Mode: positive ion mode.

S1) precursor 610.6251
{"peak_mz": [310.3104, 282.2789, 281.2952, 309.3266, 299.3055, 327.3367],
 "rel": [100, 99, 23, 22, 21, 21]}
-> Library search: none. Formula candidates: C38H80N3O2+ (90% of fragment height). The first would be C38H79N3O2 as [M+H]+. Under C38H80N3O2+: peaks explained: 327.3367 C20H43N2O+, 310.3104 C20H40NO+, 309.3266 C20H41N2+, 299.3055 C18H39N2O+, 282.2789 C18H36NO+, 281.2952 C18H37N2+.

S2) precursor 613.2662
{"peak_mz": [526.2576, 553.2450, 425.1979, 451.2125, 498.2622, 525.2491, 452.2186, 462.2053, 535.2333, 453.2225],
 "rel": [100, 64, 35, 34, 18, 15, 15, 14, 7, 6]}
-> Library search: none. Formula candidates: C28H46NaO11S+ (97% of fragment height). The first would be C28H46O11S as [M+Na]+. Losses from the precursor: C6H10O5 to 451.2125.

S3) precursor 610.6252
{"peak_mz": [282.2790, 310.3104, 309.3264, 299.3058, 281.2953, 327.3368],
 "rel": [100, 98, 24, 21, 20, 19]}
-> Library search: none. Formula candidates: C38H80N3O2+ (89% of fragment height). The first would be C38H79N3O2 as [M+H]+. Under C38H80N3O2+: main product ions: 327.3368 C20H43N2O+, 310.3104 C20H40NO+, 309.3264 C20H41N2+, 299.3058 C18H39N2O+, 282.2790 C18H36NO+, 281.2953 C18H37N2+.

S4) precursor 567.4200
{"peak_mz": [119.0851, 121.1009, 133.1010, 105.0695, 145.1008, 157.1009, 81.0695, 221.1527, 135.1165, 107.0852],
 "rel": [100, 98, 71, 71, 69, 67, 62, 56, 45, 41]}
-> Likely formula C40H54O2 ([M+H]+, ion C40H55O2+). Confidence 0.77.
Structure candidates for C40H54O2 [M+H]+, most likely first: Diatoxanthin, CC(C#CC1=C(C)CC(O)CC1(C)C)=CC=CC(C)=CC=CC=C(C)C=CC=C(C)C=CC1=C(C)CC(O)CC1(C)C 7%; CC(C#CC1=C(C)CCCC1(C)C)=CC=CC(C)=CC=CC=C(C)C=CC=C(C)C=CC12OC(CC1(C)C)CC2(C)O (in silico) 3%; other 90%
Peaks: 221.1527 = C14H21O2+; 157.1009 = C12H13+; 145.1008 = C11H13+; 135.1165 = C10H15+; 133.1010 = C10H13+; 121.1009 = C9H13+; 119.0851 = C9H11+; 107.0852 = C8H11+; 105.0695 = C8H9+; 81.0695 = C6H9+

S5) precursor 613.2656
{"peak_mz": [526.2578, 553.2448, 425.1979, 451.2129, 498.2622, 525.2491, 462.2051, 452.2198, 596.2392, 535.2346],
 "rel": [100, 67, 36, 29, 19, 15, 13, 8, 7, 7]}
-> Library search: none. Formula candidates: C34H37N4O7+ (100% of fragment height).

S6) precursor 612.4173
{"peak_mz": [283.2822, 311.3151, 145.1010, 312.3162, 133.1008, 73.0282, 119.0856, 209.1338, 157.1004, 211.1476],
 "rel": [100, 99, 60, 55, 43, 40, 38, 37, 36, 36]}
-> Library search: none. Formula: undetermined. By mass alone: 157.1004 C12H13+, 145.1010 C11H13+, 133.1008 C10H13+, 119.0856 C9H11+, 73.0282 C3H5O2+.

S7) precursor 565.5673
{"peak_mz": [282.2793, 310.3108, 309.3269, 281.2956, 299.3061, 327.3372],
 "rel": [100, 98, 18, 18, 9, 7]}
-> Likely N-[2-(hexadecanoylamino)ethyl]octadecanamide, CCCCCCCCCCCCCCCCCC(=O)NCCNC(=O)CCCCCCCCCCCCCCC or a close isomer (C36H72N2O2, [M+H]+). Confidence 0.73.
Structure candidates for C36H72N2O2 [M+H]+, most likely first: N-[2-(hexadecanoylamino)ethyl]octadecanamide, CCCCCCCCCCCCCCCCCC(=O)NCCNC(=O)CCCCCCCCCCCCCCC 73%; other 27%
Peaks: 327.3372 = C20H43N2O+; 310.3108 = C20H40NO+; 299.3061 = C18H39N2O+; 282.2793 = C18H36NO+; 281.2956 = C18H37N2+

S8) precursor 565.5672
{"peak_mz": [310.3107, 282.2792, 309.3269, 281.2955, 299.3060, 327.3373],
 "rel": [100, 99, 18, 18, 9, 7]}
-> Likely N-[2-(hexadecanoylamino)ethyl]octadecanamide, CCCCCCCCCCCCCCCCCC(=O)NCCNC(=O)CCCCCCCCCCCCCCC or a close isomer (C36H72N2O2, [M+H]+). Likely class: Fatty Acyls. Confidence 0.73.
Structure candidates for C36H72N2O2 [M+H]+, most likely first: N-[2-(hexadecanoylamino)ethyl]octadecanamide, CCCCCCCCCCCCCCCCCC(=O)NCCNC(=O)CCCCCCCCCCCCCCC 73%; other 27%
Peaks: 327.3373 = C20H43N2O+; 310.3107 = C20H40NO+; 299.3060 = C18H39N2O+; 282.2792 = C18H36NO+; 281.2955 = C18H37N2+

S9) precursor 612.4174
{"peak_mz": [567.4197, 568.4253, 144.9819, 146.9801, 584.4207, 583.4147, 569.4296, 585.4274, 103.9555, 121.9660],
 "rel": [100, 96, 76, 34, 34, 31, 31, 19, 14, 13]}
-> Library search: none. Formula: undetermined. Losses from the precursor: CO to 584.4207, CO2 to 568.4253.

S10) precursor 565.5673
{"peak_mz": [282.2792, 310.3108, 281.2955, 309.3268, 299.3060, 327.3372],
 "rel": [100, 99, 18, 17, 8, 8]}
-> Likely N-[2-(hexadecanoylamino)ethyl]octadecanamide, CCCCCCCCCCCCCCCCCC(=O)NCCNC(=O)CCCCCCCCCCCCCCC or a close isomer (C36H72N2O2, [M+H]+). Likely class: Fatty Acyls. Confidence 0.73.
Structure candidates for C36H72N2O2 [M+H]+, most likely first: N-[2-(hexadecanoylamino)ethyl]octadecanamide, CCCCCCCCCCCCCCCCCC(=O)NCCNC(=O)CCCCCCCCCCCCCCC 73%; other 27%
Peaks: 327.3372 = C20H43N2O+; 310.3108 = C20H40NO+; 299.3060 = C18H39N2O+; 282.2792 = C18H36NO+; 281.2955 = C18H37N2+

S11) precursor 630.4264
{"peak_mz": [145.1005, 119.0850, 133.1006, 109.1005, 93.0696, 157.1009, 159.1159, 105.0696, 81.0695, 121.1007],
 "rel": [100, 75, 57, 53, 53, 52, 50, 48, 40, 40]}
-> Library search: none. Formula: undetermined. By mass alone: 157.1009 C12H13+, 145.1005 C11H13+, 133.1006 C10H13+, 121.1007 C9H13+, 119.0850 C9H11+, 109.1005 C8H13+, 105.0696 C8H9+, 93.0696 C7H9+, 81.0695 C6H9+.

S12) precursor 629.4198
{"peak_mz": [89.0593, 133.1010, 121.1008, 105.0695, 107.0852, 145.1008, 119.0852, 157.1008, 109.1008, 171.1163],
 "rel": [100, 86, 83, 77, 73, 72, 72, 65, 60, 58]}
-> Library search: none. Formula candidates: C34H62O8P+ (96% of fragment height). By mass alone: 171.1163 C13H15+, 157.1008 C12H13+, 145.1008 C11H13+, 133.1010 C10H13+, 121.1008 C9H13+, 119.0852 C9H11+, 109.1008 C8H13+, 107.0852 C8H11+, 105.0695 C8H9+, 89.0593 C4H9O2+.

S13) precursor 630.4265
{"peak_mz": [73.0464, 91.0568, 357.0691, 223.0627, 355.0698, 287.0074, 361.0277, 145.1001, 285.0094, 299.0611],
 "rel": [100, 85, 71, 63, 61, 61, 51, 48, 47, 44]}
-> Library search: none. Formula: undetermined.

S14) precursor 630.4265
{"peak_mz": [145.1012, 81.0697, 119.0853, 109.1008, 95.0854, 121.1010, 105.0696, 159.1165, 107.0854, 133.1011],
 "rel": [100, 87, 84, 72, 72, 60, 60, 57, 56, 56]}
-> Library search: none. Formula: undetermined. By mass alone: 159.1165 C12H15+, 145.1012 C11H13+, 133.1011 C10H13+, 121.1010 C9H13+, 119.0853 C9H11+, 109.1008 C8H13+, 107.0854 C8H11+, 105.0696 C8H9+, 95.0854 C7H11+, 81.0697 C6H9+.

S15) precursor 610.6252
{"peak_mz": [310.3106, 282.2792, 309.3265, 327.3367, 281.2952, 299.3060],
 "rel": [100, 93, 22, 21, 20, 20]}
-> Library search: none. Formula candidates: C38H80N3O2+ (96% of fragment height). The first would be C38H79N3O2 as [M+H]+. Under C38H80N3O2+: main product ions: 327.3367 C20H43N2O+, 310.3106 C20H40NO+, 309.3265 C20H41N2+, 299.3060 C18H39N2O+, 282.2792 C18H36NO+, 281.2952 C18H37N2+.
